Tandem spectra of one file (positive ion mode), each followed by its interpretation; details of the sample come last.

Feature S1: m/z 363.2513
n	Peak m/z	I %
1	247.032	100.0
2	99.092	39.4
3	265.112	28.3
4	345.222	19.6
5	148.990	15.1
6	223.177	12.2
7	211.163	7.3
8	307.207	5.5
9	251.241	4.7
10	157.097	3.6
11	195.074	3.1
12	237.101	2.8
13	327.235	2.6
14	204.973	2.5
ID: Ion formula probably C22H35O4+. A better scan would help confirm this. Much of the strong signal is not assigned to this ion. RT = 1544 s

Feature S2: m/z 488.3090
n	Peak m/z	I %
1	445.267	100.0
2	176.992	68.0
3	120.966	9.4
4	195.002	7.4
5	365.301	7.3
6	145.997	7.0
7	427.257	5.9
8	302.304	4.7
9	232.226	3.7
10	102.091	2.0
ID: Probably LPE O-18:1, C23H48NO6P, as [M+Na]+. RT = 1549 s.
Peak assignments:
  445.267 C21H43NaO6P+ loss of C2H5N
  427.257 C21H41NaO5P+ loss of C2H7NO
  365.301 C21H42NaO3+
  302.304 C18H40NO2+
  195.002 C3H9NaO6P+
  176.992 C3H7NaO5P+
  145.997 C2H6NNaO3P+

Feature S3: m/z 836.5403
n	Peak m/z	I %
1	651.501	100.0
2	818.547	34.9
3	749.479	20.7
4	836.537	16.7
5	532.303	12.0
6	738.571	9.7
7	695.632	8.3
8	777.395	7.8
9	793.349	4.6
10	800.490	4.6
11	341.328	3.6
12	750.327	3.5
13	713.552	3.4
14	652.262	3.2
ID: Ion formula C46H79NO10P+; adduct and structure open. A better scan would help confirm this. RT = 1554 s

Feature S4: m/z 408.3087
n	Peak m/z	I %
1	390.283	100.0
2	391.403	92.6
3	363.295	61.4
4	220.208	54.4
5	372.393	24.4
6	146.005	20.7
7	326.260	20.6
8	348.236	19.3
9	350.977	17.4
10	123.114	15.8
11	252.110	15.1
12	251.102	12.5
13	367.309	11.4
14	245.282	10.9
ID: Ion formula probably C24H42NO4+. Much of the strong signal is not assigned to this ion. RT = 1559 s

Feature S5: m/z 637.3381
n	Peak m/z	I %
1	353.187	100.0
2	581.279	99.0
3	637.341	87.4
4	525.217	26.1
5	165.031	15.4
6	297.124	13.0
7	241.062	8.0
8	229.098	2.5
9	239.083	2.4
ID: Precursor loses C4H8 to 581.279. Ranked ion formulas (unconfirmed): C34H55O7P2+ (97% of fragment height). The first would be C34H54O7P2 as [M+H]+. If C34H55O7P2+: assigned ions: 581.279 C30H47O7P2+, 525.217 C26H39O7P2+, 353.187 C19H30O4P+, 297.124 C15H22O4P+, 241.062 C11H14O4P+, 165.031 C5H10O4P+. RT = 1561 s

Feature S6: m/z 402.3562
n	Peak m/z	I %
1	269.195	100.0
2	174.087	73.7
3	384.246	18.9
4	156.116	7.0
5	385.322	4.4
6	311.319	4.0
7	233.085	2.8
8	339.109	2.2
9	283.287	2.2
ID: Ion formula C23H48NO4+; adduct and structure open. A better scan would help confirm this. Much of the strong signal is not assigned to this ion. RT = 1573 s

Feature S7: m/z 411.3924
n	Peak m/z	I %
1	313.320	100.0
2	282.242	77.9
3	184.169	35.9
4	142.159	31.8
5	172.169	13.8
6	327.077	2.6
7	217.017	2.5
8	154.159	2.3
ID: Likely formula C25H50N2O2 ([M+H]+, ion C25H51N2O2+). RT = 1578 s.
Peak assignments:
  313.320 C19H41N2O+ loss of C6H10O
  282.242 C17H32NO2+
  184.169 C11H22NO+
  172.169 C10H22NO+
  142.159 C9H20N+

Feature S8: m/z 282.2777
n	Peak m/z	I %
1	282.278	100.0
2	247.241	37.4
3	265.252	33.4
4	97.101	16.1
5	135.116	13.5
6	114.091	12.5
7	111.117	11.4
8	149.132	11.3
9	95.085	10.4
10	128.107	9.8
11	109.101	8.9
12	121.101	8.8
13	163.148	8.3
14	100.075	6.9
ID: Tentatively the lipid FA 18:1 amide (C18H35NO, [M+H]+). RT = 1585 s.
Peak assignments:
  282.278 C18H36NO+ (precursor)
  265.252 C18H33O+ loss of NH3
  247.241 C18H31+ loss of H2O + NH3
  149.132 C11H17+
  135.116 C10H15+
  128.107 C7H14NO+
  121.101 C9H13+
  114.091 C6H12NO+
  111.117 C8H15+
  109.101 C8H13+
  100.075 C5H10NO+
  97.101 C7H13+
  95.085 C7H11+

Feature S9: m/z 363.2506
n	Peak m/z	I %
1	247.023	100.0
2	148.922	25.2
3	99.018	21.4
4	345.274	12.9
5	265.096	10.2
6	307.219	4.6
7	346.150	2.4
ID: Ion formula C22H35O4+; adduct and structure open. A better scan would help confirm this. Much of the strong signal is not assigned to this ion. RT = 1608 s

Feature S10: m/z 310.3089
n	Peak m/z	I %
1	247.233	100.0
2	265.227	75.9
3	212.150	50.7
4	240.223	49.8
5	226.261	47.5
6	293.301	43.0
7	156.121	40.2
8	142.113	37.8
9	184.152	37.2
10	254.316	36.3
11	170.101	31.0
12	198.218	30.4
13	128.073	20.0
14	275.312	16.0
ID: Ion formula C20H40NO+; adduct and structure open. A better scan would help confirm this. Much of the strong signal is not assigned to this ion. RT = 1611 s

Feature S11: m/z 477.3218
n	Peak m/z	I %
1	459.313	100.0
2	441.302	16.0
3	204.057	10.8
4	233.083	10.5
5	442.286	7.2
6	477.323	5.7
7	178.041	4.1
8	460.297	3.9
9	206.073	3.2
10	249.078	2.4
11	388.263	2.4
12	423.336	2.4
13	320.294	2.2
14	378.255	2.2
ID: Precursor loses H2O to 459.313, 2 H2O to 441.302. Ranked ion formulas (unconfirmed): C28H46ClN2O2+ (100% of fragment height); C26H45N4O2S+ (94% of fragment height). The first would be C28H45ClN2O2 as [M+H]+. If C28H46ClN2O2+: peaks explained: 459.313 C28H44ClN2O+, 442.286 C28H41ClNO+, 441.302 C28H42ClN2+, 233.083 C13H14ClN2+, 204.057 C12H11ClN+, 178.041 C10H9ClN+. RT = 1611 s

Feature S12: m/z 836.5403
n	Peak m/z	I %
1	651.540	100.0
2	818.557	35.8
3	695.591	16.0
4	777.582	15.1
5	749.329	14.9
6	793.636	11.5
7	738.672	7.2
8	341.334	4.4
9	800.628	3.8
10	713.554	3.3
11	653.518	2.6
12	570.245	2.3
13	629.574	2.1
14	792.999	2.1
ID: Ion formula probably C46H79NO10P+. RT = 1618 s

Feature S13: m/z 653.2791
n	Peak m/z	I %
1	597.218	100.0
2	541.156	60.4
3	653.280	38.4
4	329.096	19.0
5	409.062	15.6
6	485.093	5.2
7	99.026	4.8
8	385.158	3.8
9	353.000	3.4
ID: Precursor loses C4H8 to 597.218. Ranked ion formulas (unconfirmed): C36H42N2NaO8+ (95% of fragment height). RT = 1634 s

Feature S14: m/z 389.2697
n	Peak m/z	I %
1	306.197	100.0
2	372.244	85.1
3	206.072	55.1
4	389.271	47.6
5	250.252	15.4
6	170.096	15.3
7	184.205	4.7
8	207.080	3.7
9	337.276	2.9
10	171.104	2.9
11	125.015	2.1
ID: Precursor loses NH3 to 372.244. Fragments with one fitting formula: 170.096 C12H12N+. Ranked ion formulas (unconfirmed): C24H38ClN2+ (98% of fragment height). RT = 1638 s

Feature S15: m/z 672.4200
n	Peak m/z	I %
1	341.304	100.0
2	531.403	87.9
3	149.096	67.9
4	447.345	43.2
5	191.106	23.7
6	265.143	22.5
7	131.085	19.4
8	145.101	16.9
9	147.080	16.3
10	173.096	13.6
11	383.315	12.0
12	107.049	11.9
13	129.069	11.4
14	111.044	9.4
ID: Precursor loses C2H8NO4P to 531.403. Ranked ion formulas (unconfirmed): C35H63NO9P+ (100% of fragment height). If C35H63NO9P+: assigned ions: 531.403 C33H55O5+, 447.345 C28H47O4+, 383.315 C23H43O4+, 341.304 C21H41O3+, 265.143 C15H21O4+, 191.106 C12H15O2+, 173.096 C12H13O+, 149.096 C10H13O+, 147.080 C10H11O+, 145.101 C11H13+, 131.085 C10H11+, 129.069 C10H9+, 111.044 C6H7O2+, 107.049 C7H7O+. RT = 1639 s

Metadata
Organism: Mus musculus
Mass spectrometer: LTQ Orbitrap Velos
Treatment: West Nile virus E218A mutant
Material: brain cortex
Method: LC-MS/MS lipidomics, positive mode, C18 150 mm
Time: 1 days
Strain: C57BL/6J
Extract: MPLEx chloroform/methanol, lipid phase
Study: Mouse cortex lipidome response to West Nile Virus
Tags: omics, lipidomics, WNV
